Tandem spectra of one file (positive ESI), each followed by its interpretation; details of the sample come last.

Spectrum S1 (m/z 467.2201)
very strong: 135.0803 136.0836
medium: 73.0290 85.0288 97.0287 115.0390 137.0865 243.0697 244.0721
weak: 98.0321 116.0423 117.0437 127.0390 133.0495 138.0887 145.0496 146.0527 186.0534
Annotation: Small ions: 145.0496 C6H9O4+, 135.0803 C9H11O+, 133.0495 C5H9O4+, 127.0390 C6H7O3+, 115.0390 C5H7O3+, 97.0287 C5H5O2+, 85.0288 C4H5O2+. It comes off at 256 s.

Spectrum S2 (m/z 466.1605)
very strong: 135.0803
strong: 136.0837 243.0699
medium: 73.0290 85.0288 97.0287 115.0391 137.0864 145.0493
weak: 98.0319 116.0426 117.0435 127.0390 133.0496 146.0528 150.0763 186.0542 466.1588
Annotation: Small ions: 145.0493 C6H9O4+, 135.0803 C9H11O+, 133.0496 C5H9O4+, 127.0390 C6H7O3+, 115.0391 C5H7O3+, 97.0287 C5H5O2+, 85.0288 C4H5O2+. It comes off at 256 s.

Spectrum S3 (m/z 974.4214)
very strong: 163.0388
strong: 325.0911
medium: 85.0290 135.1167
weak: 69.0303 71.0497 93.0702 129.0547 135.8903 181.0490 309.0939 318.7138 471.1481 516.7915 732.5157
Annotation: Small ions: 135.1167 C10H15+, 129.0547 C6H9O3+. It comes off at 268 s.

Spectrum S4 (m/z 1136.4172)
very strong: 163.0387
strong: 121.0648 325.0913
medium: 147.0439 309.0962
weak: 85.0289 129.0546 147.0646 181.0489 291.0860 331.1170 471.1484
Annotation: Small ions: 129.0546 C6H9O3+, 121.0648 C8H9O+. It comes off at 280 s.

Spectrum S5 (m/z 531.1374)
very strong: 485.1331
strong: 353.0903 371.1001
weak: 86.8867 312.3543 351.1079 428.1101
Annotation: Losses from the precursor: CH2O2 to 485.1331. Candidate ion formulas, none certain: C22H28ClN2O11+ (85% of fragment height). It comes off at 257 s.

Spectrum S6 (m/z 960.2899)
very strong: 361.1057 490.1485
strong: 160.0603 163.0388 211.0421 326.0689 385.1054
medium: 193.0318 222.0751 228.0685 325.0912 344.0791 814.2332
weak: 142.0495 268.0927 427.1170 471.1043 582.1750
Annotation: Losses from the precursor: C6H10O4 to 814.2332. Small ions: 160.0603 C6H10NO4+. It comes off at 231 s.

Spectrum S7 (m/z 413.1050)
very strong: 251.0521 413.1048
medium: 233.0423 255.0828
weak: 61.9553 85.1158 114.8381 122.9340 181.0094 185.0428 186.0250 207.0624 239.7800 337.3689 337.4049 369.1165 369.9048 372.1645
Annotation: Likely formula C16H22O11 ([M+Na]+, ion C16H22NaO11+). This scan alone may not settle the call. It comes off at 210 s.
Assigned peaks: 207.0624: C9H12NaO4+; 233.0423: C10H10NaO5+ loss of C6H12O6; 251.0521: C10H12NaO6+ loss of C6H10O5; 255.0828: C10H16NaO6+ loss of C6H6O5; 369.1165: C15H22NaO9+ loss of CO2; 413.1048: C16H22NaO11+ precursor
Candidates for C16H22O11 [M+Na]+, with the chance of each: Secologanoside 7-methyl ester, C=CC1C(OC2OC(CO)C(O)C(O)C2O)OC=C(C(=O)O)C1CC(=O)O, p=0.24; Deacetylasperulosidic acid, O=C(O)C1=COC(OC2OC(CO)C(O)C(O)C2O)C2C(CO)=CC(O)C12, p=0.08; not listed, p=0.68

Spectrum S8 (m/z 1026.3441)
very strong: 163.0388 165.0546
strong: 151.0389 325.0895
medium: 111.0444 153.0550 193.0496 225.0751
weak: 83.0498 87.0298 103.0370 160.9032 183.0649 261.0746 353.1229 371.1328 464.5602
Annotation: Tentative composition C46H60NO25+. It comes off at 245 s.
Assigned peaks: 83.0498: C5H7O+; 111.0444: C6H7O2+; 151.0389: C8H7O3+; 153.0550: C8H9O3+; 163.0388: C9H7O3+; 165.0546: C9H9O3+; 183.0649: C9H11O4+; 193.0496: C10H9O4+; 225.0751: C11H13O5+; 261.0746: C14H13O5+; 353.1229: C17H21O8+; 371.1328: C17H23O9+

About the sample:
Species: Osmanthus fragrans
Mass spectrometer: Orbitrap Fusion
Study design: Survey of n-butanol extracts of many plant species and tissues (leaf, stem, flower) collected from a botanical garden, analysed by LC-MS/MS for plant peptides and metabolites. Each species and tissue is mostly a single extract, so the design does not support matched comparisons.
Material: flower
Setting: botanical garden, adult live plants
Study: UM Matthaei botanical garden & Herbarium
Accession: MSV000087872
